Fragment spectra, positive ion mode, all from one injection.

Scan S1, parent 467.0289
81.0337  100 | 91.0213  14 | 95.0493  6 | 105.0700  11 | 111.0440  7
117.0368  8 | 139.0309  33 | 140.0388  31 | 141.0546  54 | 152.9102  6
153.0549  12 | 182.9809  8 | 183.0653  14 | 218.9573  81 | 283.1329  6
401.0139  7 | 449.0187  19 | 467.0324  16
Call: Losses from the precursor: H2O to 449.0187. By mass alone: 153.0549 C8H9O3+, 141.0546 C7H9O3+, 111.0440 C6H7O2+, 105.0700 C8H9+, 95.0493 C6H7O+, 81.0337 C5H5O+. Elutes at 6.6 min.

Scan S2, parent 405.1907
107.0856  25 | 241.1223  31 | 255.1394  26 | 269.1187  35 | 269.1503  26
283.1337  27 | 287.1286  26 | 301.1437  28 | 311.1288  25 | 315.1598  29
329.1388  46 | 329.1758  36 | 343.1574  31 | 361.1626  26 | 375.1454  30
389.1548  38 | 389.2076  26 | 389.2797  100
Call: Ion formula probably C22H29O7+. Elutes at 6.7 min.
Fragment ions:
- 107.0856 C8H11+
- 241.1223 C16H17O2+
- 283.1337 C18H19O3+
- 287.1286 C17H19O4+
- 301.1437 C18H21O4+
- 315.1598 C19H23O4+ (C3H6O3 lost)
- 329.1388 C19H21O5+ (C3H8O2 lost)

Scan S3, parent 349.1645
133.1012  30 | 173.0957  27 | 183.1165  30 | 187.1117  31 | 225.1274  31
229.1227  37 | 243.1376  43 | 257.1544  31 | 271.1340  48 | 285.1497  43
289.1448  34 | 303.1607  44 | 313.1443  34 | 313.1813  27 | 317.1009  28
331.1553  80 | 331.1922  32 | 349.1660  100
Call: The ion is C19H25O6+. Elutes at 6.7 min.
Fragment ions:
- 133.1012 C10H13+
- 173.0957 C12H13O+
- 183.1165 C14H15+
- 187.1117 C13H15O+
- 225.1274 C16H17O+
- 229.1227 C15H17O2+
- 243.1376 C16H19O2+
- 257.1544 C17H21O2+ (C2H4O4 lost)
- 313.1443 C19H21O4+ (2 H2O lost)
- 349.1660 precursor

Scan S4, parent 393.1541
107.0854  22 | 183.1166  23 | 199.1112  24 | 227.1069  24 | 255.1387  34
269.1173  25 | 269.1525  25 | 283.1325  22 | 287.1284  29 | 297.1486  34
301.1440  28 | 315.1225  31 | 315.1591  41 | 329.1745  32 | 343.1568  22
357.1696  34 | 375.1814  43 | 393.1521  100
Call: Ion C20H25O8+, likely [M+H]+ of C20H24O8; structure open. Elutes at 6.8 min.
Fragment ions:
- 107.0854 C8H11+
- 183.1166 C14H15+
- 199.1112 C14H15O+
- 227.1069 C15H15O2+
- 255.1387 C17H19O2+
- 269.1173 C17H17O3+
- 283.1325 C18H19O3+
- 287.1284 C17H19O4+
- 297.1486 C19H21O3+ (CH4O5 lost)
- 301.1440 C18H21O4+ (C2H4O4 lost)
- 315.1225 C18H19O5+ (C2H6O3 lost)
- 315.1591 C19H23O4+ (CH2O4 lost)
- 393.1521 precursor

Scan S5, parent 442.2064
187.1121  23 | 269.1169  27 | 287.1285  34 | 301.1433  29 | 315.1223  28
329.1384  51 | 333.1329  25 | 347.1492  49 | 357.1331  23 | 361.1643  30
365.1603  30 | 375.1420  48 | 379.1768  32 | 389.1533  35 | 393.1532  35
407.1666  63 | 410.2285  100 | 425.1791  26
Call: The ion is C21H32NO9+. Elutes at 6.9 min.
Fragment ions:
- 187.1121 C13H15O+
- 301.1433 C18H21O4+
- 315.1223 C18H19O5+
- 329.1384 C19H21O5+
- 333.1329 C18H21O6+
- 347.1492 C19H23O6+ (C2H9NO3 lost)
- 357.1331 C20H21O6+ (CH11NO3 lost)
- 361.1643 C20H25O6+ (CH7NO3 lost)
- 365.1603 C19H25O7+ (C2H7NO2 lost)

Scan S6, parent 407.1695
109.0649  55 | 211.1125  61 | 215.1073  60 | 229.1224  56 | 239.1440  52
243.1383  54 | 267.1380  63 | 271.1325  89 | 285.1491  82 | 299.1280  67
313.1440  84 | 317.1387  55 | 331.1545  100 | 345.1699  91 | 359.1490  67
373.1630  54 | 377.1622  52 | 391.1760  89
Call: Ion formula probably C21H27O8+. Elutes at 6.9 min.
Fragment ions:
- 109.0649 C7H9O+
- 211.1125 C15H15O+
- 215.1073 C14H15O2+
- 229.1224 C15H17O2+
- 239.1440 C17H19O+
- 243.1383 C16H19O2+
- 267.1380 C18H19O2+
- 271.1325 C17H19O3+
- 285.1491 C18H21O3+
- 299.1280 C18H19O4+
- 313.1440 C19H21O4+ (C2H6O4 lost)
- 317.1387 C18H21O5+ (C3H6O3 lost)
- 331.1545 C19H23O5+ (C2H4O3 lost)
- 345.1699 C20H25O5+ (CH2O3 lost)
- 359.1490 C20H23O6+ (CH4O2 lost)

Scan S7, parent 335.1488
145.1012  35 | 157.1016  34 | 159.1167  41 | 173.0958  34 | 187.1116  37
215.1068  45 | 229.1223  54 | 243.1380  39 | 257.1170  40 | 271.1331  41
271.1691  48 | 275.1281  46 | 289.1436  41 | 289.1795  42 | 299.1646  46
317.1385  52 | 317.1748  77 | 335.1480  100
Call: Ion C18H23O6+, likely [M+H]+ of C18H22O6; structure open. Elutes at 6.9 min.
Fragment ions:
- 145.1012 C11H13+
- 157.1016 C12H13+
- 159.1167 C12H15+
- 173.0958 C12H13O+
- 187.1116 C13H15O+
- 215.1068 C14H15O2+
- 229.1223 C15H17O2+
- 243.1380 C16H19O2+ (C2H4O4 lost)
- 257.1170 C16H17O3+ (C2H6O3 lost)
- 271.1331 C17H19O3+ (CH2O2 + H2O lost)
- 275.1281 C16H19O4+ (C2H4O2 lost)
- 289.1436 C17H21O4+ (CH2O2 lost)
- 317.1385 C18H21O5+ (H2O lost)
- 335.1480 precursor

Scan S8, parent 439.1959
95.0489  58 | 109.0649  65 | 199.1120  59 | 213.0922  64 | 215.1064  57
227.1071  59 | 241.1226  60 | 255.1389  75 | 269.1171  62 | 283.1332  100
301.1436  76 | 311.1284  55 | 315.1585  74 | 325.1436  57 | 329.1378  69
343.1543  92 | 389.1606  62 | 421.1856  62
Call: Ion C22H31O9+, likely [M+H]+ of C22H30O9; structure open. Elutes at 6.9 min.
Fragment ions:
- 95.0489 C6H7O+
- 109.0649 C7H9O+
- 199.1120 C14H15O+
- 215.1064 C14H15O2+
- 227.1071 C15H15O2+
- 241.1226 C16H17O2+
- 255.1389 C17H19O2+
- 301.1436 C18H21O4+
- 311.1284 C19H19O4+
- 315.1585 C19H23O4+
- 325.1436 C20H21O4+
- 329.1378 C19H21O5+
- 343.1543 C20H23O5+ (C2H8O4 lost)
- 389.1606 C21H25O7+ (CH6O2 lost)
- 421.1856 C22H29O8+ (H2O lost)

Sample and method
Source given for the study: environmental samples
Acquired on: Q Exactive
Study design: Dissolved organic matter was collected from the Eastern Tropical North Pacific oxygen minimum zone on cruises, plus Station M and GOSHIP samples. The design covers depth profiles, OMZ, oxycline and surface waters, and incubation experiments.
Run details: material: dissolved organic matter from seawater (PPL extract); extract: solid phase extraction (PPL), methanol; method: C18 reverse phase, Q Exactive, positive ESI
Title: Lab ETNP 2017 and 2018
Repository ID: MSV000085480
